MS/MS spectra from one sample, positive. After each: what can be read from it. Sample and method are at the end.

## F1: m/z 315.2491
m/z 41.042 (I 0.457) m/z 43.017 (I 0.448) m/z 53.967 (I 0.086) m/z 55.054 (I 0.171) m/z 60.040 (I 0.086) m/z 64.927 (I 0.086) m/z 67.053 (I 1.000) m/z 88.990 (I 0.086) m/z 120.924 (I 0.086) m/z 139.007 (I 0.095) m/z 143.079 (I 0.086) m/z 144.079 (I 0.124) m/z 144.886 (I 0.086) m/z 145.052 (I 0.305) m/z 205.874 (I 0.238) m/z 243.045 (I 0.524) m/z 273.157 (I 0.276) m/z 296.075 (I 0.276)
Tentative composition C18H35O4+. A better scan would help confirm this. Much of the strong signal is not assigned to this ion. The spectrum may be mixed. RT = 11.3 min Energy setting: 20.

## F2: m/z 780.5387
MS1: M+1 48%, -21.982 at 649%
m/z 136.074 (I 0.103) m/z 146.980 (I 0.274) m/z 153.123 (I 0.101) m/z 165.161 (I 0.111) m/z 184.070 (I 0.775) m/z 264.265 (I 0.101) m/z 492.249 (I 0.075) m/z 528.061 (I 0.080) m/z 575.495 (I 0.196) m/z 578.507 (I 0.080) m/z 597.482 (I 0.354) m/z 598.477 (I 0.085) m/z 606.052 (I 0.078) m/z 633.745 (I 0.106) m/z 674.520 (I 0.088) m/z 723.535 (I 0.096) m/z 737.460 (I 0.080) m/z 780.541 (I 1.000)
Tentative composition C42H80NNaO8P+. Another ion of the same compound would help confirm this. Confidence 0.90. RT = 11.5 min Energy setting: 20.

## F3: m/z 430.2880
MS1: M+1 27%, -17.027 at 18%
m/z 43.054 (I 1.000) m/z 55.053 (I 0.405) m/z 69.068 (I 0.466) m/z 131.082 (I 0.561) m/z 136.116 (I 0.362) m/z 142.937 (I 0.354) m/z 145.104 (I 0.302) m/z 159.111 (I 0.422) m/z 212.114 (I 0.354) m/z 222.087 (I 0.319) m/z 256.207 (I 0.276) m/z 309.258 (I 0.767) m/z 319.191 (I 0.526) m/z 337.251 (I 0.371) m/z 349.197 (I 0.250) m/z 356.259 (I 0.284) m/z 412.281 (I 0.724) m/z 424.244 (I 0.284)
Tentative composition C26H40NO4+. A better scan would help confirm this. Confidence 0.77. RT = 11.4 min Energy setting: 20.

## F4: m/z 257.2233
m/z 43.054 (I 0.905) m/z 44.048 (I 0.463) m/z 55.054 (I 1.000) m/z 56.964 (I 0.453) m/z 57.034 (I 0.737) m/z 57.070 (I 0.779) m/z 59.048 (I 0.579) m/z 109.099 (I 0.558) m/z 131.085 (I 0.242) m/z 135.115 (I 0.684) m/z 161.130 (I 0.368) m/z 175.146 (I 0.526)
Ranked ion formulas (unconfirmed): C14H29N2O2+ 0.10. By mass alone: 59.048 C3H7O+, 57.070 C4H9+, 57.034 C3H5O+, 55.054 C4H7+, 43.054 C3H7+. RT = 11.3 min Energy setting: 20.

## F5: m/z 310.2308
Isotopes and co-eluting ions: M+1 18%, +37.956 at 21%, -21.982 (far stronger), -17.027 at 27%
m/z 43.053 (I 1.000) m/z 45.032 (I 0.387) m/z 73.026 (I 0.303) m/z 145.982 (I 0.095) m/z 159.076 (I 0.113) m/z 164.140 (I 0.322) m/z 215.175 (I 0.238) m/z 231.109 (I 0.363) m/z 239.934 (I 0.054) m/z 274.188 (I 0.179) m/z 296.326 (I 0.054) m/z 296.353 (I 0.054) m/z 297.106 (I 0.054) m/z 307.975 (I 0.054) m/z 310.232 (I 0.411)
Tentative composition C16H33NNaO3+. Another ion of the same compound would help confirm this. Confidence 0.74. RT = 11.4 min Energy setting: 20.

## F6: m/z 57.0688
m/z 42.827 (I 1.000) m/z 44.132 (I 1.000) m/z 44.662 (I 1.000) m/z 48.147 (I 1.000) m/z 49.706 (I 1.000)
Tentative composition C4H9+. Possibly formed in the source. Much of the strong signal is not assigned to this ion. RT = 11.5 min Energy setting: 20.

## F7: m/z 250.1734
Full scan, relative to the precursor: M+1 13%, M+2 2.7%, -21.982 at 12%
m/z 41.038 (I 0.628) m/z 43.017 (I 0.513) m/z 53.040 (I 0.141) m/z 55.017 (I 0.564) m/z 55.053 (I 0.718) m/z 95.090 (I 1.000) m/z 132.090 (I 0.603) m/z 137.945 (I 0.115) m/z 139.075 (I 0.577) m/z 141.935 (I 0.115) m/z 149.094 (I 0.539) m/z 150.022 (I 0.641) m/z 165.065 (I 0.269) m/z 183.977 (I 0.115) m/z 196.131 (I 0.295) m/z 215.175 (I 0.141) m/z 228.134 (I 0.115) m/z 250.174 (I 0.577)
By mass alone: 55.053 C4H7+, 43.017 C2H3O+, 41.038 C3H5+. RT = 11.4 min Energy setting: 20.

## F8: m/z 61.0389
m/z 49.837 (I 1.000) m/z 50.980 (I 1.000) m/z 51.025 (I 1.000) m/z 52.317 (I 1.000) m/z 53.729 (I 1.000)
Tentative composition CH5N2O+. A better scan would help confirm this. Much of the strong signal is not assigned to this ion. RT = 11.4 min Energy setting: 20.

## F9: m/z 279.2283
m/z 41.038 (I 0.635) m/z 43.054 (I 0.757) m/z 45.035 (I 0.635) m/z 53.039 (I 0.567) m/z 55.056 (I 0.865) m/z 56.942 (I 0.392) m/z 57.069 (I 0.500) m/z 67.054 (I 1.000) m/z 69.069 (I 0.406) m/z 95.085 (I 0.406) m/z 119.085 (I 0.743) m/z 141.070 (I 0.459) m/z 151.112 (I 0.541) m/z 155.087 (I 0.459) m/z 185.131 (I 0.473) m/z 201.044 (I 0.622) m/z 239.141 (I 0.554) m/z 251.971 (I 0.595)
Tentative composition C18H31O2+. A better scan would help confirm this. Confidence 0.86. The spectrum may be mixed. RT = 11.3 min Energy setting: 20.

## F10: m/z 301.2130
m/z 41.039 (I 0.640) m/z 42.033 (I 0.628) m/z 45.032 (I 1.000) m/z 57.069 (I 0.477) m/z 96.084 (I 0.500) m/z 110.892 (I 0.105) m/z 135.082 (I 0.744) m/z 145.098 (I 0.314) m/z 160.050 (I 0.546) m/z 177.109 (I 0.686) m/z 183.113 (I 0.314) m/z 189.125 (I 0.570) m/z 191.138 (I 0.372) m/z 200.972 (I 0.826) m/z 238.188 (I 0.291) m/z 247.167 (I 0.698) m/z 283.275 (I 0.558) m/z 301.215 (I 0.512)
Tentative composition C20H29O2+. A better scan would help confirm this. Much of the strong signal is not assigned to this ion. The spectrum may be mixed. RT = 11.5 min Energy setting: 20.

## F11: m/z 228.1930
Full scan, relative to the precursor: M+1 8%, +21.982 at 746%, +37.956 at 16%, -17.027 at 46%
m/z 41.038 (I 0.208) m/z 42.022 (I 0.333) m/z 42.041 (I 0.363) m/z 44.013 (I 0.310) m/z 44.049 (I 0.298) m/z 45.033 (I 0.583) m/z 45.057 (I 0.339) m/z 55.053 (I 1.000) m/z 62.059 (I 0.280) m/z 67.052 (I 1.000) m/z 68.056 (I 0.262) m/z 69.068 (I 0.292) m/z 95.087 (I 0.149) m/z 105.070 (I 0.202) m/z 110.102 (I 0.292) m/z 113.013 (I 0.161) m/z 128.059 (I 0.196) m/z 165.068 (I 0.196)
Ion formula C13H26NO2+; adduct and structure open. A better scan would help confirm this. Confidence 0.95. RT = 11.5 min Energy setting: 20.

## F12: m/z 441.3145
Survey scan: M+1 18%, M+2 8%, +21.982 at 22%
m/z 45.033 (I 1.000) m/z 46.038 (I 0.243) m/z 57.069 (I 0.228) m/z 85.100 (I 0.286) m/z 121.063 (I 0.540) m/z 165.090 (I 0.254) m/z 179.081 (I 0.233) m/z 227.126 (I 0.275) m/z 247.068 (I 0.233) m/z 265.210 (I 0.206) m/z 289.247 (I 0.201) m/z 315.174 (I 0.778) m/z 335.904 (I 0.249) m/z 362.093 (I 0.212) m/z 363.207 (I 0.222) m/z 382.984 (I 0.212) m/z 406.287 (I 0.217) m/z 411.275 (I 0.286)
By mass alone: 85.100 C6H13+, 57.069 C4H9+, 45.033 C2H5O+. RT = 11.5 min Energy setting: 20.

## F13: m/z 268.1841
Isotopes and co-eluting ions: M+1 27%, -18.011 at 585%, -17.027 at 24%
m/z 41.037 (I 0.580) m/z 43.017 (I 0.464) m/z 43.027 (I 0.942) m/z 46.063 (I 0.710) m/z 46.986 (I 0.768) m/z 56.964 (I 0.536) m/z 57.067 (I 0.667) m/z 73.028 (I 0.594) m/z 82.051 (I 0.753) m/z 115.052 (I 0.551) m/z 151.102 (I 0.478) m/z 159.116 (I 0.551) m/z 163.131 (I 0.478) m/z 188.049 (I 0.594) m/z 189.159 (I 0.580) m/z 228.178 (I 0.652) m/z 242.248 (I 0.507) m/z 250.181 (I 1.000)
By mass alone: 163.131 C8H19O3+, 46.063 C2H8N+, 43.017 C2H3O+, 41.037 C3H5+. RT = 11.5 min Energy setting: 20.

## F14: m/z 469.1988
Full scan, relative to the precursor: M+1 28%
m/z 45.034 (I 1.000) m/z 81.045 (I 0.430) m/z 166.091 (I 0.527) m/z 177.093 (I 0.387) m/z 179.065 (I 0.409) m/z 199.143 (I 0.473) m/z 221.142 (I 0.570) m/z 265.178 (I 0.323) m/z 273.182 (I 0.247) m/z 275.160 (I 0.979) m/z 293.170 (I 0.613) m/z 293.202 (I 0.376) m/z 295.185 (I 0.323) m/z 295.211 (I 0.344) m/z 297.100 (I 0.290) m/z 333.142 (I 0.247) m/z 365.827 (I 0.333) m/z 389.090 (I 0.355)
Mass differences fit C6H8O6 to 293.170. By mass alone: 45.034 C2H5O+. RT = 11.2 min Energy setting: 20.

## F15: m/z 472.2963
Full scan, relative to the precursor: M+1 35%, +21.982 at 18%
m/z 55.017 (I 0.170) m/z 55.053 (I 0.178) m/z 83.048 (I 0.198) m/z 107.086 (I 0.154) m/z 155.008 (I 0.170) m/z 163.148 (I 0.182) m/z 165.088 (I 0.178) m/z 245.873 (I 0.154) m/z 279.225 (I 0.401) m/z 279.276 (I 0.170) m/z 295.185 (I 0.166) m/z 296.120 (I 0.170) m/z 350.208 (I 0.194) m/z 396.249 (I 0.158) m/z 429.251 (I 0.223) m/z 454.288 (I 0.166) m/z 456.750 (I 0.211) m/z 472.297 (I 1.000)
Mass differences fit H2O to 454.288. By mass alone: 107.086 C8H11+, 55.053 C4H7+, 55.017 C3H3O+. RT = 11.3 min Energy setting: 20.

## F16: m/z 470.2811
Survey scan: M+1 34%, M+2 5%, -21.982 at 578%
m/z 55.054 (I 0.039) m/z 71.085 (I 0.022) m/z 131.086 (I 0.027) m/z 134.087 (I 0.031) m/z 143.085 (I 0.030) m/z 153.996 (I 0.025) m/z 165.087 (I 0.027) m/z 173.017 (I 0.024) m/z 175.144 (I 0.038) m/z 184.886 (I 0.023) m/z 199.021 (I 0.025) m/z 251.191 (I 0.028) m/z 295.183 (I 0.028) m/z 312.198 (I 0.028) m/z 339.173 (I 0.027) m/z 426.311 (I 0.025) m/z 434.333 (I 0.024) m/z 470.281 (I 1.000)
C26H41NNaO5+; most likely C26H41NO5 as [M+Na]+. No structure assigned. Likely class: Steroids and steroid derivatives. Another ion of the same compound would help confirm this. Confidence 0.87. RT = 11.4 min Energy setting: 20.

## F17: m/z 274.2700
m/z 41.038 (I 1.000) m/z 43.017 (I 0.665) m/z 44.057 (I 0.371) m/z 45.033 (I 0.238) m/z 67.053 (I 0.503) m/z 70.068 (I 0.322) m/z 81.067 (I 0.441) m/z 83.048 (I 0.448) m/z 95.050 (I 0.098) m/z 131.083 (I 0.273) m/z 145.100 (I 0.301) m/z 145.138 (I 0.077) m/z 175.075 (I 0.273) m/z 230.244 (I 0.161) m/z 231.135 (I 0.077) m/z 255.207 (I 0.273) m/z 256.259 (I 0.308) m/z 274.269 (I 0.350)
Ion formula C16H36NO2+; adduct and structure open. A better scan would help confirm this. Confidence 0.92. The spectrum may be mixed. RT = 11.5 min Energy setting: 20.

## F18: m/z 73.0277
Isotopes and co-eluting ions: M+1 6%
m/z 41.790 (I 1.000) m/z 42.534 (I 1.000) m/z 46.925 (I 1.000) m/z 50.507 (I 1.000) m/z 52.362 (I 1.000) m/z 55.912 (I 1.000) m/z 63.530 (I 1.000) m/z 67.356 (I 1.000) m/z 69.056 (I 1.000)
Tentative composition C3H5O2+. Much of the strong signal is not assigned to this ion. RT = 11.3 min Energy setting: 20.

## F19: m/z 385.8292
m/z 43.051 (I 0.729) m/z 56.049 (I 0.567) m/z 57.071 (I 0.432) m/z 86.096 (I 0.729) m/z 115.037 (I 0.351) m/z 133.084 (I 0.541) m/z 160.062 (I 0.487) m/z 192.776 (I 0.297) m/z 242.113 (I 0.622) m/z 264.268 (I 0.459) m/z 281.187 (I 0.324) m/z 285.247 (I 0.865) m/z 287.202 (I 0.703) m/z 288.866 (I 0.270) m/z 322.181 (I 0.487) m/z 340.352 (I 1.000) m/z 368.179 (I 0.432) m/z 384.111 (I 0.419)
By mass alone: 86.096 C5H12N+, 57.071 C4H9+, 56.049 C3H6N+. Often a marker: 86.096 (leucine or isoleucine immonium); isomers are possible. The spectrum may be mixed. RT = 11.4 min Energy setting: 20.

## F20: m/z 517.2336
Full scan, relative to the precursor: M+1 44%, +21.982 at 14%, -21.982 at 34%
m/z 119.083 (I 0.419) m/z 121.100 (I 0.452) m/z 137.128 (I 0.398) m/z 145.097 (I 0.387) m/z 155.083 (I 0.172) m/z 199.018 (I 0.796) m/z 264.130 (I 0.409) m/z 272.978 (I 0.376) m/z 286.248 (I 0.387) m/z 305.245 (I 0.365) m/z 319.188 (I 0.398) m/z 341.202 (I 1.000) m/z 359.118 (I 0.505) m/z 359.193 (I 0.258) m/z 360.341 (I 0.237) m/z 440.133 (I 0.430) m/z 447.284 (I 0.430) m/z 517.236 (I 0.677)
Tentative composition C26H38NaO9+. A better scan would help confirm this. Confidence 0.78. RT = 11.4 min Energy setting: 20.

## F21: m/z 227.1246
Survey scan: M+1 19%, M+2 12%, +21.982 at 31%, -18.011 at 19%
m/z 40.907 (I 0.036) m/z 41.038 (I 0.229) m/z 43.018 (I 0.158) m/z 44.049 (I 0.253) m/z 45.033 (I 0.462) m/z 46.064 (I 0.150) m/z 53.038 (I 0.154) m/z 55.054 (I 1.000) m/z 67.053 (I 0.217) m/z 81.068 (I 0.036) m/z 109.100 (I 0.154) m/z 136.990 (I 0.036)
Tentative composition C12H19O4+. Confidence 0.79. RT = 11.4 min Energy setting: 20.

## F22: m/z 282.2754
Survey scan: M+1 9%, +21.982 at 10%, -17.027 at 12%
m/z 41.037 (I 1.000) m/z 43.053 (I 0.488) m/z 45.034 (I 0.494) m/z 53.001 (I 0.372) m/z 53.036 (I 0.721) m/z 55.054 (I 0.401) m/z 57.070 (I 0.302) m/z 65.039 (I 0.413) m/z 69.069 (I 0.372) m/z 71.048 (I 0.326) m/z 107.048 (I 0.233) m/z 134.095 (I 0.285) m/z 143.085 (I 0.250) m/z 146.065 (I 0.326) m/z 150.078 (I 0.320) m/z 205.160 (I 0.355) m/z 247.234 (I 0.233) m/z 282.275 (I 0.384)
Tentative composition C18H36NO+. A better scan would help confirm this. Confidence 0.89. RT = 11.5 min Energy setting: 20.

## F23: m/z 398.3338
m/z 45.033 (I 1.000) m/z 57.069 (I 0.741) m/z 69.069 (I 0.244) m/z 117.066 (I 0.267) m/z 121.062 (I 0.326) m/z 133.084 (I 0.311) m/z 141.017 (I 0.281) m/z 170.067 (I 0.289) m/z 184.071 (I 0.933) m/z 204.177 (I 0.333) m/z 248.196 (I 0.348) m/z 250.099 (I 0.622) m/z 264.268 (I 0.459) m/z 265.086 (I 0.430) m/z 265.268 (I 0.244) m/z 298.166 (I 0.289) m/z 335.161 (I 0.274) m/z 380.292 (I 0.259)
By mass alone: 69.069 C5H9+, 57.069 C4H9+, 45.033 C2H5O+. The spectrum may be mixed. RT = 11.5 min Energy setting: 20.

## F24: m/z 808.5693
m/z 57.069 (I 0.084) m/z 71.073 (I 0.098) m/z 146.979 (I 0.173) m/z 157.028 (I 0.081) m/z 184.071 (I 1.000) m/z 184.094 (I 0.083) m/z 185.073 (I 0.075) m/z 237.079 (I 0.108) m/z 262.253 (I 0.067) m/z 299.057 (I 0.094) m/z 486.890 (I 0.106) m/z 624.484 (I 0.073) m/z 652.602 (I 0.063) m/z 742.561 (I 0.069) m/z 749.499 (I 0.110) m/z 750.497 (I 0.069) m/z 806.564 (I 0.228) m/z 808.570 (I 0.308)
Tentative composition C42H83NO11P+. Confidence 0.58. The spectrum may be mixed. RT = 11.5 min Energy setting: 20.
Structure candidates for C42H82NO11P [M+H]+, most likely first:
- CCCCCCCCCCCCCCCC(=O)OCC(COP(=O)([O-])OCC[N+](C)(C)C)OC(=O)CCCCCCCC1OOC(CCCCCCCC)O1 0.42
- none of these 0.58

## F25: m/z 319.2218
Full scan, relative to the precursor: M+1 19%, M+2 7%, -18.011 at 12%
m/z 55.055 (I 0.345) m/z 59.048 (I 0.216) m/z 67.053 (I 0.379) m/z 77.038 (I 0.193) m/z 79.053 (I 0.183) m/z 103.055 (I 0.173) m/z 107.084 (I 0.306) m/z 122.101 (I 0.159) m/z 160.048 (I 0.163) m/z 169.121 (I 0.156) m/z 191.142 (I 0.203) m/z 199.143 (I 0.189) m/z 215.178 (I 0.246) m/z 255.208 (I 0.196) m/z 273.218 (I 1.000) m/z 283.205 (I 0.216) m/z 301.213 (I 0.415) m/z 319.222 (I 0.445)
Ion formula C20H31O3+; adduct and structure open. A better scan would help confirm this. Confidence 0.93. RT = 11.4 min Energy setting: 20.
Structure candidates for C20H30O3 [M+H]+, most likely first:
- Steviol, C=C1CC23CCC4C(C)(C(=O)O)CCCC4(C)C2CCC1(O)C3 0.18
- none of these 0.82

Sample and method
Sample origin: Homo sapiens
Acquired on: Bruker TIMS tof MS
Sample: extract: FASP filtrate; material: urine; sample source: Urine; factor: Metabolite peak Area
Study: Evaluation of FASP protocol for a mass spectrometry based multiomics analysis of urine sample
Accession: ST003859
